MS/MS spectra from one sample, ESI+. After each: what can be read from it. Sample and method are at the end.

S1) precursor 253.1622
>25%: 101.0420 [C5H9S+], 147.1168 [C11H15+], 203.1795 [C15H23+ (H2OS lost)]. 5-25%: 107.0855 [C8H11+], 119.0856 [C9H11+], 121.1012 [C9H13+], 133.1012 [C10H13+], 161.1325 [C12H17+ (C3H8OS lost)], 204.1873 [C15H24+•], 253.1619 [C15H25OS+ (precursor)].
Annotation: Tentative composition C15H25OS+. tR 595 s.

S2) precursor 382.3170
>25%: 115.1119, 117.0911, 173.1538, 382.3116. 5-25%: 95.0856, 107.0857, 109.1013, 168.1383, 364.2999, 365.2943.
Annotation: Low-mass fragments fit 173.1538 C10H21O2+, 168.1383 C10H18NO+, 117.0911 C6H13O2+, 115.1119 C7H15O+, 109.1013 C8H13+, 107.0857 C8H11+, 95.0856 C7H11+. tR 587 s.

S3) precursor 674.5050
>25%: 117.0911 [C6H13O2+], 175.1330 [C9H19O3+]. 5-25%: 99.0805 [C6H11O+], 115.0754 [C6H11O2+], 233.1749 [C12H25O4+]. <5%: 87.0442, 97.0649, 101.0962 [C6H13O+], 157.1224, 291.2168.
Annotation: Likely PPG (11), CC(O)COC(C)COC(C)COC(C)COC(C)COC(C)COC(C)COC(C)COC(C)COC(C)COC(C)CO (C33H68O12, [M+NH4]+). Class: Organooxygen compounds. tR 579 s.
Structure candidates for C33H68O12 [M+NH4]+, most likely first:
  0.71 PPG (11), CC(O)COC(C)COC(C)COC(C)COC(C)COC(C)COC(C)COC(C)COC(C)COC(C)COC(C)CO
  0.29 not listed

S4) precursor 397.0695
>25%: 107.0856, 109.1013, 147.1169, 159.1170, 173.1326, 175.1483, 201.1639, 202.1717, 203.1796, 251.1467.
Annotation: Low-mass fragments fit 173.1326 C13H17+, 159.1170 C12H15+, 147.1169 C11H15+, 109.1013 C8H13+, 107.0856 C8H11+. tR 585 s.

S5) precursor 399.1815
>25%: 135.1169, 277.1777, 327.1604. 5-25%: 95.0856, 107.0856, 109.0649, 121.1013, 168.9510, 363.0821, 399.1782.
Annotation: Tentative composition C23H27O6+. May be an in-source fragment. tR 584 s.

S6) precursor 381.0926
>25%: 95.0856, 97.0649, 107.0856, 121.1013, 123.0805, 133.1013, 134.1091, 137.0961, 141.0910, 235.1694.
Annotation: Tentative formulas, best first: C16H17N2O9+, score 0.85. Top candidate: [M+H]+ of C16H16N2O9. If C16H17N2O9+: peaks explained: 141.0910 C8H13O2+, 137.0961 C9H13O+, 133.1013 C10H13+, 123.0805 C8H11O+, 121.1013 C9H13+, 107.0856 C8H11+, 97.0649 C6H9O+, 95.0856 C7H11+. tR 598 s.

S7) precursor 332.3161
>25%: 135.1169 [C10H15+], 284.2951 [C18H38NO+ (CH4O2 lost)], 332.3175 [C19H42NO3+ (precursor)]. 5-25%: 88.0758 [C4H10NO+], 93.0700 [C7H9+], 95.0856 [C7H11+], 107.0856 [C8H11+], 109.1014 [C8H13+], 122.0813 [C4H12NO3+], 191.1796.
Annotation: Tentative composition C19H42NO3+. A better scan would help confirm this. tR 588 s.

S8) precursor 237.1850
>25%: 205.1224. 5-25%: 95.0855 [C7H11+], 107.0855 [C8H11+], 121.1012 [C9H13+], 159.1169 [C12H15+ (C3H10O2 lost)], 161.1326 [C12H17+ (C3H8O2 lost)], 177.1274 [C12H17O+ (C3H8O lost)], 179.1432 [C12H19O+ (C3H6O lost)], 219.1744 [C15H23O+ (H2O lost)], 237.1851 [C15H25O2+ (precursor)].
Annotation: Composition C15H25O2+; not identified further. tR 585 s.

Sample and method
Source given for the study: environmental samples
MS platform: Q Exactive
Study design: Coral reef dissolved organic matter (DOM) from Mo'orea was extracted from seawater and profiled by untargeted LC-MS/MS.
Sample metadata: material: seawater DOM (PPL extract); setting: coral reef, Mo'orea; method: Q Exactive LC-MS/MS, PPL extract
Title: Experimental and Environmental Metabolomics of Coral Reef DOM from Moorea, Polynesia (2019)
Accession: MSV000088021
